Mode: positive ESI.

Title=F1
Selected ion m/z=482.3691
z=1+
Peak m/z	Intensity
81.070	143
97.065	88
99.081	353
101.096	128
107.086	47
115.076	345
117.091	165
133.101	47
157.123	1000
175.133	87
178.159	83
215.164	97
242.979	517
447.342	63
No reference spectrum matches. No confident formula. Small ions: 157.123 C9H17O2+, 117.091 C6H13O2+, 115.076 C6H11O2+, 101.096 C6H13O+, 99.081 C6H11O+, 97.065 C6H9O+, 81.070 C6H9+. RT 9.7 min.

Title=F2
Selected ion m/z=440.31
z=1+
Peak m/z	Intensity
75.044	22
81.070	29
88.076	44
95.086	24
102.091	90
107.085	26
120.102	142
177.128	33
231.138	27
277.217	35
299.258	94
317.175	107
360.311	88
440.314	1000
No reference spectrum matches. No confident formula. Small ions: 120.102 C5H14NO2+, 107.085 C8H11+, 102.091 C5H12NO+, 95.086 C7H11+, 88.076 C4H10NO+, 81.070 C6H9+, 75.044 C3H7O2+. RT 9.7 min.

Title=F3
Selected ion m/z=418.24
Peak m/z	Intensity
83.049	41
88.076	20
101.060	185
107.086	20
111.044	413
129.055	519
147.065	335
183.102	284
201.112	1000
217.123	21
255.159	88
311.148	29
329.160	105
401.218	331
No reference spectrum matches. No confident formula. Small ions: 147.065 C6H11O4+, 129.055 C6H9O3+, 111.044 C6H7O2+, 101.060 C5H9O2+. RT 9.9 min.

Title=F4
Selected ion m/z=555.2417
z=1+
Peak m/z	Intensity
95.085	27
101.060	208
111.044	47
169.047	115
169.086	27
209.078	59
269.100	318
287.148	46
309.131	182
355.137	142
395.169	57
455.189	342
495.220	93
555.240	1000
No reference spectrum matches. No confident formula. Small ions: 111.044 C6H7O2+, 101.060 C5H9O2+, 95.085 C7H11+. RT 9.9 min.

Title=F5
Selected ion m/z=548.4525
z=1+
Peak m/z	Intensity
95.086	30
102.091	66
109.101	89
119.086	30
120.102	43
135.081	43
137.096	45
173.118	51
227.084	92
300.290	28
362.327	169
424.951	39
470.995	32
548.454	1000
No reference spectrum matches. No confident formula. Small ions: 173.118 C9H17O3+, 137.096 C9H13O+, 135.081 C9H11O+, 120.102 C5H14NO2+, 119.086 C9H11+, 109.101 C8H13+, 102.091 C5H12NO+, 95.086 C7H11+. RT 10.1 min.

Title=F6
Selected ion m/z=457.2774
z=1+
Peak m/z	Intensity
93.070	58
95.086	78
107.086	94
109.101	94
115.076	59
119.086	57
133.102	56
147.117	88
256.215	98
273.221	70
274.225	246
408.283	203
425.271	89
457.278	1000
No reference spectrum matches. No confident formula. Small ions: 147.117 C11H15+, 133.102 C10H13+, 119.086 C9H11+, 115.076 C6H11O2+, 109.101 C8H13+, 107.086 C8H11+, 95.086 C7H11+, 93.070 C7H9+. RT 10.3 min.

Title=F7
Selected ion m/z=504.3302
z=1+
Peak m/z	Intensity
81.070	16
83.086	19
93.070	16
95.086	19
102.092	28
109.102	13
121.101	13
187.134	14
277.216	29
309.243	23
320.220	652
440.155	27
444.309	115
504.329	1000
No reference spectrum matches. No confident formula. RT 10.5 min.

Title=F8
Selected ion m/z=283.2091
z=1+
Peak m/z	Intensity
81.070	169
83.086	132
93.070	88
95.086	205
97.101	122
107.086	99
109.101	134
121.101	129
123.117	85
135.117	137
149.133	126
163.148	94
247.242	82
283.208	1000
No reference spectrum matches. No confident formula. Small ions: 163.148 C12H19+, 149.133 C11H17+, 135.117 C10H15+, 123.117 C9H15+, 121.101 C9H13+, 109.101 C8H13+, 107.086 C8H11+, 97.101 C7H13+, 95.086 C7H11+, 93.070 C7H9+, 83.086 C6H11+, 81.070 C6H9+. RT 10.6 min.

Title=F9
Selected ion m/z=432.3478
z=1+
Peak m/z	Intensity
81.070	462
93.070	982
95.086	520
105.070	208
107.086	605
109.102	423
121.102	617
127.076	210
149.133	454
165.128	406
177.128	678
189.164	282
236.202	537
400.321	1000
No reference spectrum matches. No confident formula. Small ions: 165.128 C11H17O+, 149.133 C11H17+, 127.076 C7H11O2+, 121.102 C9H13+, 109.102 C8H13+, 107.086 C8H11+, 105.070 C8H9+, 95.086 C7H11+, 93.070 C7H9+, 81.070 C6H9+. RT 11.0 min.

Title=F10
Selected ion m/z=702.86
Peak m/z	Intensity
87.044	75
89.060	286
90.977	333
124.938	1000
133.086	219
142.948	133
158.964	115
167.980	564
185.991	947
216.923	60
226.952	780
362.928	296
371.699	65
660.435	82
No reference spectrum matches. No confident formula. Small ions: 133.086 C6H13O3+, 89.060 C4H9O2+, 87.044 C4H7O2+. RT 13.1 min.

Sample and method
Source given for the study: environmental samples
Mass spectrometer: Q Exactive
Preparation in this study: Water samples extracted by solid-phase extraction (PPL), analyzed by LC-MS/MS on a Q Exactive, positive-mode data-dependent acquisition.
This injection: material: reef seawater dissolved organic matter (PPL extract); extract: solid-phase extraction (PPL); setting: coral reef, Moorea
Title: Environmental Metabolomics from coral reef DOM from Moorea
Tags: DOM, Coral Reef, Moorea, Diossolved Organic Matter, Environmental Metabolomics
